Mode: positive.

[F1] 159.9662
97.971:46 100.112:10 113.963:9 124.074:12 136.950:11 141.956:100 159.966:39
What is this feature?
Reads as inorganic or metal-containing ion. This scan alone may not settle the call. Elutes at 58 s.

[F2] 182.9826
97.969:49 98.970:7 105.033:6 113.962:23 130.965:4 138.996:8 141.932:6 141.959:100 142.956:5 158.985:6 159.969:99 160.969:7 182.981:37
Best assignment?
Reads as inorganic or metal-containing ion. Elutes at 107 s.

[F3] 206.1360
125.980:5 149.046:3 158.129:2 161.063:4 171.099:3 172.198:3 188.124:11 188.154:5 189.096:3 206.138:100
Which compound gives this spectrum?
Composition C9H20NO4+; not identified further. This scan alone may not settle the call. Elutes at 167 s.

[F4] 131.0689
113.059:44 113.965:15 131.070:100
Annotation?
C6H11O3+; most likely C6H10O3 as [M+H]+. No structure assigned. Elutes at 85 s.
Fragment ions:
- 131.070 C6H11O3+ precursor
- 113.059 C6H9O2+ (loss of H2O)

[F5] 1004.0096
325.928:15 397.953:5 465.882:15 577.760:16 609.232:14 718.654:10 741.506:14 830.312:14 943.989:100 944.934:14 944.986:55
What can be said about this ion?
Losses from the precursor: C3H9N to 944.934, C2H4O2 to 943.989. Elutes at 97 s.

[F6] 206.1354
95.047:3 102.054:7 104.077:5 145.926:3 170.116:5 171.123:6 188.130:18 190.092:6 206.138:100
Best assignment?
Losses from the precursor: 2 H2O to 170.116. Elutes at 104 s.

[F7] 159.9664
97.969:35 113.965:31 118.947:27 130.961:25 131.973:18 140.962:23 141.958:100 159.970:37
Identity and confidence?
Reads as inorganic or metal-containing ion. Elutes at 95 s.

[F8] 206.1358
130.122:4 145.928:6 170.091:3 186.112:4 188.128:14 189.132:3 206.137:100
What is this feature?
[M+H]+ of C9H19NO4, probably Dexpanthenol, CC(C)(CO)C(O)C(=O)NCCCO. This scan alone may not settle the call. Elutes at 61 s.
Fragment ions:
- 206.137 C9H20NO4+ precursor
- 188.128 C9H18NO3+ (loss of H2O)
- 130.122 C7H16NO+ (loss of C2H4O3)
Possible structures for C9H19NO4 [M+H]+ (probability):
- 80% Dexpanthenol, CC(C)(CO)C(O)C(=O)NCCCO
- 20% not listed

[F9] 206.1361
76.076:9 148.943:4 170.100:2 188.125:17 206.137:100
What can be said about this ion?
Composition C9H20NO4+; not identified further. This scan alone may not settle the call. Elutes at 144 s.

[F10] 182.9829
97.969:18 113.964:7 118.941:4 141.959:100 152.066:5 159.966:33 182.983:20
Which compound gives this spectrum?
Reads as inorganic or metal-containing ion. Elutes at 104 s.

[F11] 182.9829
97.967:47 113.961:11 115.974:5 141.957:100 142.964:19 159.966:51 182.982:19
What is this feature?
Reads as inorganic or metal-containing ion. Elutes at 139 s.

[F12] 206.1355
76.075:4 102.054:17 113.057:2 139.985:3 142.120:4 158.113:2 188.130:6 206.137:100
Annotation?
Losses from the precursor: CH2O2 + H2O to 142.120. Elutes at 171 s.

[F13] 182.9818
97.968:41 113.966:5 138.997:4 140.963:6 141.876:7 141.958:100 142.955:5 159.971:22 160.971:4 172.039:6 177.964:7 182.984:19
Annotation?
Reads as inorganic or metal-containing ion. Elutes at 138 s.

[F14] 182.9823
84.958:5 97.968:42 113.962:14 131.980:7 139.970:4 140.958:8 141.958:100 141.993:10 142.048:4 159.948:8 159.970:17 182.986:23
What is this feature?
Reads as inorganic or metal-containing ion. Elutes at 73 s.

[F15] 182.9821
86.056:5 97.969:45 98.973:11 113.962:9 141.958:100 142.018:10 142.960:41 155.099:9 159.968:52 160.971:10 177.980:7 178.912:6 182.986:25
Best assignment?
Reads as inorganic or metal-containing ion. Elutes at 59 s.

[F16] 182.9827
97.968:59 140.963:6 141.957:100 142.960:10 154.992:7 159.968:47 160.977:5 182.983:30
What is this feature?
Reads as inorganic or metal-containing ion. Elutes at 73 s.

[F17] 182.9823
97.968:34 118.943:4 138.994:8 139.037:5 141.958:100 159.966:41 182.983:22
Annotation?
Reads as inorganic or metal-containing ion. Elutes at 72 s.

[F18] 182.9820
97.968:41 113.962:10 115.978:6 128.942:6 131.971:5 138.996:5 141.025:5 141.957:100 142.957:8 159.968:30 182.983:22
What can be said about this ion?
Reads as inorganic or metal-containing ion. Elutes at 67 s.

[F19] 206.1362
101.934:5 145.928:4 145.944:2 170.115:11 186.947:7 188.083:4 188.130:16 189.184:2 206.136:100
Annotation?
Ion formula probably C9H20NO4+. This scan alone may not settle the call. Elutes at 112 s.

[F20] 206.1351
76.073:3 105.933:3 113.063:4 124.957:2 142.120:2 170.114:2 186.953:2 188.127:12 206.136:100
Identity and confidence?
Losses from the precursor: 2 H2O to 170.114, CH2O2 + H2O to 142.120. Elutes at 50 s.

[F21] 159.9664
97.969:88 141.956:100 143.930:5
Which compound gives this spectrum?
Reads as inorganic or metal-containing ion. This scan alone may not settle the call. Elutes at 56 s.

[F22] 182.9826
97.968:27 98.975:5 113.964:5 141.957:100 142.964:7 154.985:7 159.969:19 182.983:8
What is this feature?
Reads as inorganic or metal-containing ion. Elutes at 53 s.

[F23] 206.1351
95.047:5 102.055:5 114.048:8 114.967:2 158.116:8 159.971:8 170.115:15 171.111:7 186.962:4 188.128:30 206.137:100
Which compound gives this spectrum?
Losses from the precursor: 2 H2O to 170.115. Elutes at 135 s.

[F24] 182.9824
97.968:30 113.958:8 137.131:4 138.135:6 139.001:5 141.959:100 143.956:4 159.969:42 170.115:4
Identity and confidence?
Reads as inorganic or metal-containing ion. This scan alone may not settle the call. Elutes at 68 s.

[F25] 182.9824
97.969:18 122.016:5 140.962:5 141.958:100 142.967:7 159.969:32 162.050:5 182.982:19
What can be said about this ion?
Reads as inorganic or metal-containing ion. Elutes at 56 s.

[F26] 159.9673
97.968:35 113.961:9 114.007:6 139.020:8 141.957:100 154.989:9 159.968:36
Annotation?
Reads as inorganic or metal-containing ion. This scan alone may not settle the call. Elutes at 94 s.

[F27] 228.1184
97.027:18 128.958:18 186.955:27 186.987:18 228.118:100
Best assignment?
Ion formula probably C9H19NNaO4+. Another ion of the same compound would help confirm this. Elutes at 50 s.

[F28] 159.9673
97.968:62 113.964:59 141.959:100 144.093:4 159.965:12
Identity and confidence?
Ion formula probably C4H2NO4S+. Elutes at 53 s.
Fragment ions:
- 141.959 C4NO3S+ (loss of H2O)
- 113.964 C3NO2S+ (loss of CH2O2)
- 97.968 C3NOS+ (loss of CH2O3)

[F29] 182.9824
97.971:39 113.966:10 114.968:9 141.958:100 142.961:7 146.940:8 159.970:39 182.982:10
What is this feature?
Reads as inorganic or metal-containing ion. Elutes at 52 s.

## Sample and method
MS platform: maXis
This injection: run type: blank
Study: skin swabs
